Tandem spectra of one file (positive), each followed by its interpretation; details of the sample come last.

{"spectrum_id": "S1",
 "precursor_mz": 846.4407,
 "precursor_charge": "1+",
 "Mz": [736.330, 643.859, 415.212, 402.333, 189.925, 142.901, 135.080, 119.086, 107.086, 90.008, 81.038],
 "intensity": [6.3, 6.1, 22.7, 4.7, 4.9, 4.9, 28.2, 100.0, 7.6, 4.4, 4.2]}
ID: Best ion formula, uncertain: C48H64NO12+. This ion alone may not settle the call. Estimated probability 0.66. RT = 4.5 min.
Peak formulas, by exact mass: 736.330 = C40H50NO12+; 415.212 = C24H31O6+; 135.080 = C9H11O+; 119.086 = C9H11+; 107.086 = C8H11+

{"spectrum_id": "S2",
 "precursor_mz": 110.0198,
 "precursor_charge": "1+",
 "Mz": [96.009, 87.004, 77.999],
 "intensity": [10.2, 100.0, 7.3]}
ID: Likely magnesium adduct ion: MgC2H4N3O+. Estimated probability 0.92. RT = 4.6 min

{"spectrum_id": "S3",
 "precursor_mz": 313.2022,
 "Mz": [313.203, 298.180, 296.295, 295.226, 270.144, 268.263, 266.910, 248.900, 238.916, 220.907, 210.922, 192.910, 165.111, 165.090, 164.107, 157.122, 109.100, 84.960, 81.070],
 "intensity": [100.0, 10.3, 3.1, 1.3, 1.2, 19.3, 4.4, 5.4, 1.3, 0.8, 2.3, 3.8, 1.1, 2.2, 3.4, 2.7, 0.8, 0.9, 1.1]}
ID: Fragments with one fitting formula: 157.122 C9H17O2+, 81.070 C6H9+. No formula scored well. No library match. RT = 4.6 min

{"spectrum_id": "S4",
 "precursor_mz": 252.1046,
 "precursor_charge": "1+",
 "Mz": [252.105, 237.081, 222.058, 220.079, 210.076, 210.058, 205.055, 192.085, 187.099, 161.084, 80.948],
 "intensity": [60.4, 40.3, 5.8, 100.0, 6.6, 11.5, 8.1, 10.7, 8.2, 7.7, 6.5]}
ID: Likely formula C13H17NO2S ([M+H]+, ion C13H18NO2S+). Estimated probability 0.71. RT = 4.7 min.
Peak formulas, by exact mass: 252.105 = C13H18NO2S+ precursor; 237.081 = C12H15NO2S+•; 222.058 = C11H12NO2S+ loss of C2H6; 220.079 = C12H14NOS+ loss of CH4O; 210.058 = C10H12NO2S+ loss of C3H6; 192.085 = C11H14NS+ loss of C2H4O2

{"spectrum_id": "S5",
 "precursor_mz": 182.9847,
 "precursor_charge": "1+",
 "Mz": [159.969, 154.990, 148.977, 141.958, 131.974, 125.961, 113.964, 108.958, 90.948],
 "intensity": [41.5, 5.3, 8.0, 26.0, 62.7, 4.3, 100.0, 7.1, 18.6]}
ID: Likely iron adduct ion: FeC5H7N2O2+. Estimated probability 0.91. RT = 4.8 min

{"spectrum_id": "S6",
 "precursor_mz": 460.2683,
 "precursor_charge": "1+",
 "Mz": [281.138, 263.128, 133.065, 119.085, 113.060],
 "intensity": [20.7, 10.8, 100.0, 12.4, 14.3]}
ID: Best ion formula, uncertain: C26H38NO6+. Estimated probability 0.84. RT = 4.8 min.
Peak formulas, by exact mass: 281.138 = C15H21O5+; 263.128 = C15H19O4+; 133.065 = C9H9O+; 119.085 = C9H11+; 113.060 = C6H9O2+

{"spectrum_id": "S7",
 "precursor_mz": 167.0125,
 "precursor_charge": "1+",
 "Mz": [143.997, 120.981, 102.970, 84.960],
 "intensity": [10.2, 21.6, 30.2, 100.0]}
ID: Likely inorganic or metal-containing ion. Estimated probability 0.80. RT = 4.8 min

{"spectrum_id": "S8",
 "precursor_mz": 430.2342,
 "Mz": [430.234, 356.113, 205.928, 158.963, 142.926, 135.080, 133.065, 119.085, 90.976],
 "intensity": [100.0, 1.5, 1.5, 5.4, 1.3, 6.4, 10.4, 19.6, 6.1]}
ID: Likely formula C26H33NO3 ([M+Na]+, ion C26H33NNaO3+). This ion alone may not settle the call. Estimated probability 0.82. RT = 4.9 min.
Peak formulas, by exact mass: 430.234 = C26H33NNaO3+ precursor; 135.080 = C9H11O+; 133.065 = C9H9O+; 119.085 = C9H11+

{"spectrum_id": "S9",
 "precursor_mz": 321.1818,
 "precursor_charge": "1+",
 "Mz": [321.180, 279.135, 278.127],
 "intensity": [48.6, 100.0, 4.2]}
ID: Likely formula C18H20N6 ([M+H]+, ion C18H21N6+). This scan alone may not settle the call. Estimated probability 0.70. RT = 4.9 min.
Peak formulas, by exact mass: 321.180 = C18H21N6+ precursor; 279.135 = C15H15N6+ loss of C3H6

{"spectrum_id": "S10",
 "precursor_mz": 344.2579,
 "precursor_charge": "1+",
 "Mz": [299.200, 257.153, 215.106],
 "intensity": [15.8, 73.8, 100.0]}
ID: Best ion formula, uncertain: C22H34NO2+. Estimated probability 0.81. RT = 4.9 min.
Peak formulas, by exact mass: 299.200 = C20H27O2+ loss of C2H7N; 257.153 = C17H21O2+ loss of C5H13N; 215.106 = C14H15O2+

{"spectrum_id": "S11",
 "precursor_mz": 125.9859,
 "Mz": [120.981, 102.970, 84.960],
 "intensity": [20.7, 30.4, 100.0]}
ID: Likely calcium adduct ion: CaC3H4NO2+. Estimated probability 0.65. RT = 4.9 min

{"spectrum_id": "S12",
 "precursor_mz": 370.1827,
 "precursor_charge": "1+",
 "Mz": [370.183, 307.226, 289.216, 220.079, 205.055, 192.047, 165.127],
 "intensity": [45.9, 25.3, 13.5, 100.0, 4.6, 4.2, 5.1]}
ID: Candidate ion formulas, none certain: C22H28NO2S+ 0.39. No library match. RT = 4.9 min

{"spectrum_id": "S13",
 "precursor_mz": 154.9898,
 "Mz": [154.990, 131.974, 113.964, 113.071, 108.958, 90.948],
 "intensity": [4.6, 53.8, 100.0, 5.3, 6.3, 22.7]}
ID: Likely inorganic or metal-containing ion. Estimated probability 0.80. RT = 5.0 min

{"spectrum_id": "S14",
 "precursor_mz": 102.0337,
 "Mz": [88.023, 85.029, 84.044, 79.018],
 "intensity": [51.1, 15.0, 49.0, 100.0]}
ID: No formula scored well. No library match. RT = 5.0 min

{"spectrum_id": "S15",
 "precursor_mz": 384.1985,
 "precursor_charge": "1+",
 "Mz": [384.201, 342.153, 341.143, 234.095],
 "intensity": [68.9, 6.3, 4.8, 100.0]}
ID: Candidate ion formulas, none certain: C23H30NO2S+ 0.35. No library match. RT = 5.1 min

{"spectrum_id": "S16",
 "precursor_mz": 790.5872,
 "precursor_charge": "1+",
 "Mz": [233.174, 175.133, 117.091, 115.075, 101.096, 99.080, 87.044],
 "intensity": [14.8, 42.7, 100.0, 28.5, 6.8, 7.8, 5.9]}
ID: [M+NH4]+ of C39H80O14, probably CC(O)COC(C)COC(C)COC(C)COC(C)COC(C)COC(C)COC(C)COC(C)COC(C)COC(C)COC(C)COC(C)CO. Likely class: Organooxygen compounds. Estimated probability 0.76. RT = 5.1 min.
Peak formulas, by exact mass: 233.174 = C12H25O4+; 175.133 = C9H19O3+; 117.091 = C6H13O2+; 115.075 = C6H11O2+; 101.096 = C6H13O+; 99.080 = C6H11O+; 87.044 = C4H7O2+
Candidates for C39H80O14 [M+NH4]+, with the chance of each: CC(O)COC(C)COC(C)COC(C)COC(C)COC(C)COC(C)COC(C)COC(C)COC(C)COC(C)COC(C)COC(C)CO: 0.76; other: 0.24

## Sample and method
Organism or sample type: Homo sapiens
Mass spectrometer: Q Exactive
Clinical group: no disease reported
Method: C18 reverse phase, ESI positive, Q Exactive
Material: tooth powder
Extract: methanol-water (1:1)
Dataset: phase2 1000 teeth
Keywords: Teeth, Stains
